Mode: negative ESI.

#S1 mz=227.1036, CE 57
61.994 (4), 80.964 (7), 82.029 (25, C4H4NO-), 92.995 (5), 112.040 (4, C5H6NO2-), 116.071 (6, C5H10NO2-), 127.087 (14, C6H11N2O-), 183.113 (60, C9H15N2O2-), 227.103 (100, C10H15N2O4- precursor)
Call: [M-H]- of C10H16N2O4; probably Pyroglutamylvaline, CC(C)C(NC(=O)C1CCC(=O)N1)C(=O)O or a near isomer. Likely class: Carboxylic acids and derivatives. Confidence 0.84. Elutes at 2.0 min.
Ranked candidates for C10H16N2O4 [M-H]-: Pyroglutamylvaline, CC(C)C(NC(=O)C1CCC(=O)N1)C(=O)O 84% | 2-[(5-oxopyrrolidine-2-carbonyl)amino]pentanoic acid, CCCC(NC(=O)C1CCC(=O)N1)C(=O)O 4% | something else 12%

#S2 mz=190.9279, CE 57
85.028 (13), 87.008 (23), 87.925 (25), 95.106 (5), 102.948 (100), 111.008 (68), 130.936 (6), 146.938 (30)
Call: Likely inorganic or metal-containing ion. Confidence 0.80. Elutes at 2.0 min.

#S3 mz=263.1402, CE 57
96.101 (6), 116.071 (16, C5H10NO2-), 127.087 (11, C6H11N2O-), 130.158 (5), 222.014 (6), 255.992 (6), 263.140 (100, C14H19N2O3- precursor)
Call: [M-H]- of C14H20N2O3; probably Phenylalanylvaline, CC(C)C(NC(=O)C(N)Cc1ccccc1)C(=O)O or a near isomer. Likely class: Carboxylic acids and derivatives. This scan alone may not settle the call. Confidence 0.72. Elutes at 2.0 min.
Ranked candidates for C14H20N2O3 [M-H]-: Phenylalanylvaline, CC(C)C(NC(=O)C(N)Cc1ccccc1)C(=O)O 72% | something else 28%

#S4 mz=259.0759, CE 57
82.029 (12, C4H4NO-), 155.075 (3), 167.082 (25, C8H11N2O2-), 211.072 (9, C9H11N2O4-), 215.086 (19, C9H15N2O2S-), 259.076 (100, C10H15N2O4S- precursor)
Call: [M-H]- of C10H16N2O4S; probably PyroGlu-Met, CSCCC(NC(=O)C1CCC(=O)N1)C(=O)O or a near isomer. Likely class: Carboxylic acids and derivatives. Confidence 0.71. Elutes at 2.0 min.
Ranked candidates for C10H16N2O4S [M-H]-: PyroGlu-Met, CSCCC(NC(=O)C1CCC(=O)N1)C(=O)O 71% | something else 29%

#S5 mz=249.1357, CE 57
64.959 (7), 77.883 (9), 79.956 (10), 93.045 (11, C5H5N2-), 111.019 (14, C4H3N2O2-), 169.097 (72, C8H13N2O2-), 243.180 (10), 249.135 (100, C12H17N4O2- precursor)
Call: [M-H]- of C12H18N4O2; a weak lead is Cyclo(histidyl-leucyl), CC(C)CC1NC(=O)C(Cc2cnc[nH]2)NC1=O or something close to it. Likely class: Carboxylic acids and derivatives. Confidence 0.50. Elutes at 2.1 min.
Ranked candidates for C12H18N4O2 [M-H]-: Cyclo(histidyl-leucyl), CC(C)CC1NC(=O)C(Cc2cnc[nH]2)NC1=O 41% | CCC(C)C1NC(=O)C(Cc2cnc[nH]2)NC1=O (in silico) 3% | something else 56%

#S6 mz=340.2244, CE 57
81.894 (6), 114.055 (7, C5H8NO2-), 130.087 (15, C6H12NO2-), 140.116 (6), 155.118 (7, C8H15N2O-), 183.150 (26, C10H19N2O-), 227.142 (8, C16H19O-), 340.224 (100, C17H30N3O4- precursor)
Call: [M-H]- of C17H31N3O4; probably diprotin A, CCC(C)C(N)C(=O)N1CCCC1C(=O)NC(C(=O)O)C(C)CC or a near isomer. Confidence 0.82. Elutes at 2.1 min.
Ranked candidates for C17H31N3O4 [M-H]-: diprotin A, CCC(C)C(N)C(=O)N1CCCC1C(=O)NC(C(=O)O)C(C)CC 18% | Leu-Pro-Ile, CCC(C)C(NC(=O)C1CCCN1C(=O)C(N)CC(C)C)C(=O)O 5% | something else 77%

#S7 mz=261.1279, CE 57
65.999 (2, C3NO-), 80.964 (25, HO3S-), 82.029 (3, C4H4NO-), 110.040 (2), 130.086 (21, C6H12NO2-), 167.082 (7, C8H11N2O2-), 200.822 (2), 217.082 (3), 261.128 (100, C11H21N2O3S- precursor)
Call: Tentative composition C11H21N2O3S-. Confidence 0.64. Elutes at 2.1 min.
Ranked candidates for C11H22N2O3S [M-H]-: methionylisoleucine, CCC(C)C(NC(=O)C(N)CCSC)C(=O)O 15% | Met-Leu, CSCCC(N)C(=O)NC(CC(C)C)C(=O)O 7% | something else 78%

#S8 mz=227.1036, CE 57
80.964 (7), 82.029 (15, C4H4NO-), 127.087 (7, C6H11N2O-), 146.905 (6), 183.114 (48, C9H15N2O2-), 227.103 (100, C10H15N2O4- precursor)
Call: [M-H]- of C10H16N2O4; probably Pyroglutamylvaline, CC(C)C(NC(=O)C1CCC(=O)N1)C(=O)O or a near isomer. Likely class: Carboxylic acids and derivatives. Confidence 0.83. Elutes at 2.1 min.
Ranked candidates for C10H16N2O4 [M-H]-: Pyroglutamylvaline, CC(C)C(NC(=O)C1CCC(=O)N1)C(=O)O 83% | 2-[(5-oxopyrrolidine-2-carbonyl)amino]pentanoic acid, CCCC(NC(=O)C1CCC(=O)N1)C(=O)O 4% | something else 13%

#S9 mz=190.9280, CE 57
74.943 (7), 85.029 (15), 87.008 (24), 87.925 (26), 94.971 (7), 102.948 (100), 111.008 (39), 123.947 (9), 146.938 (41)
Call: Likely inorganic or metal-containing ion. Confidence 0.80. Elutes at 2.1 min.

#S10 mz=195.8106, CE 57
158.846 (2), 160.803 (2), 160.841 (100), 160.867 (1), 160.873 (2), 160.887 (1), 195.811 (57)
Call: Likely inorganic or metal-containing ion. This scan alone may not settle the call. Confidence 0.78. Elutes at 2.2 min.

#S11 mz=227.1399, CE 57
82.065 (2, C5H8N-), 82.876 (2), 114.055 (20, C5H8NO2-), 130.087 (4, C6H12NO2-), 183.150 (8, C10H19N2O-), 227.140 (100, C11H19N2O3- precursor)
Call: [M-H]- of C11H20N2O3; a weak lead is H-Ile-Pro-OH, CCC(C)C(N)C(=O)N1CCCC1C(=O)O or something close to it. Likely class: Carboxylic acids and derivatives. Confidence 0.51. Elutes at 2.3 min.
Ranked candidates for C11H20N2O3 [M-H]-: Leucylproline, CC(C)CC(N)C(=O)N1CCCC1C(=O)O 30% | H-Ile-Pro-OH, CCC(C)C(N)C(=O)N1CCCC1C(=O)O 18% | something else 52%

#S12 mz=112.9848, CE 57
62.953 (2), 64.955 (2), 68.995 (100, CF3-), 83.042 (2), 102.916 (2)
Call: Tentatively Trifluoroacetic acid, O=C(O)C(F)(F)F (C2HF3O2, [M-H]-). Confidence 0.60. Elutes at 2.3 min.
Ranked candidates for C2HF3O2 [M-H]-: Trifluoroacetic acid, O=C(O)C(F)(F)F 60% | something else 40%

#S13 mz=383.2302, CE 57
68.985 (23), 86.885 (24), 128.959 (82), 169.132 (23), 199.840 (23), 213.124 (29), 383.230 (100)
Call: Ion formula C18H31N4O5-; adduct and structure open. This scan alone may not settle the call. Some main peaks are unassigned, so the spectrum may be mixed. Elutes at 2.3 min.

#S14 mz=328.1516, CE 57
60.900 (16), 74.024 (31, C2H4NO2-), 104.035 (27, C3H6NO3-), 141.066 (22, C6H9N2O2-), 180.103 (17, C10H14NO2-), 261.965 (16), 266.152 (22, C13H20N3O3-), 298.139 (59, C13H20N3O5-), 328.151 (100, C14H22N3O6- precursor)
Call: C14H22N3O6-; most likely C14H23N3O6 as [M-H]-. No structure assigned. Confidence 0.71. Elutes at 2.3 min.

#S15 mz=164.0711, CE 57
69.023 (2), 72.008 (31, C2H2NO2-), 147.044 (100, C9H7O2-), 164.071 (67, C9H10NO2- precursor)
Call: C9H10NO2-; most likely C9H11NO2 as [M-H]-. No structure assigned. Confidence 0.87. Elutes at 2.3 min.
Ranked candidates for C9H11NO2 [M-H]-: Phenylalanine, NC(Cc1ccccc1)C(=O)O 30% | something else 70%

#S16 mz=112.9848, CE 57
62.893 (1), 68.995 (100, CF3-), 85.028 (2), 112.985 (4, C2F3O2- precursor)
Call: Tentatively Trifluoroacetic acid, O=C(O)C(F)(F)F (C2HF3O2, [M-H]-). Confidence 0.60. Elutes at 2.4 min.
Ranked candidates for C2HF3O2 [M-H]-: Trifluoroacetic acid, O=C(O)C(F)(F)F 60% | something else 40%

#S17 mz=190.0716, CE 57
58.029 (7, C2H4NO-), 74.024 (10, C2H4NO2-), 77.977 (3), 84.045 (4, C4H6NO-), 89.024 (6, C3H5O3-), 102.055 (38, C4H8NO2-), 128.071 (3), 136.828 (3), 146.045 (100, C5H8NO4-), 190.072 (25, C7H12NO5- precursor)
Call: Tentatively N-lactoylthreonine, CC(O)C(=O)NC(C(=O)O)C(C)O (C7H13NO5, [M-H]-). Likely class: Carboxylic acids and derivatives. Confidence 0.67. Elutes at 2.4 min.
Ranked candidates for C7H13NO5 [M-H]-: N-lactoylthreonine, CC(O)C(=O)NC(C(=O)O)C(C)O 67% | something else 33%

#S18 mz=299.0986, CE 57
51.898 (3), 71.013 (6, C3H3O2-), 73.028 (7, C3H5O2-), 119.034 (100, C4H7O4-), 134.178 (3)
Call: Tentative composition C10H19O10-. Another ion of the same compound would help confirm this. Confidence 0.88. Elutes at 2.5 min.

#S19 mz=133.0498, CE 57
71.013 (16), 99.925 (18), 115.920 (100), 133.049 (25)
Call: Tentative composition C5H9O4-. Some main peaks are unassigned, so the spectrum may be mixed. Elutes at 2.5 min.

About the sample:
Mass spectrometer: Thermo Q Exactive HF hybrid Orbitrap
Dose: 20 µM
Material: bacterial growth medium
Medium: Brain Heart Infusion
Treatment: vehicle (DMSO)
Run type: medium control
Sample: factor: DMSO1
Title: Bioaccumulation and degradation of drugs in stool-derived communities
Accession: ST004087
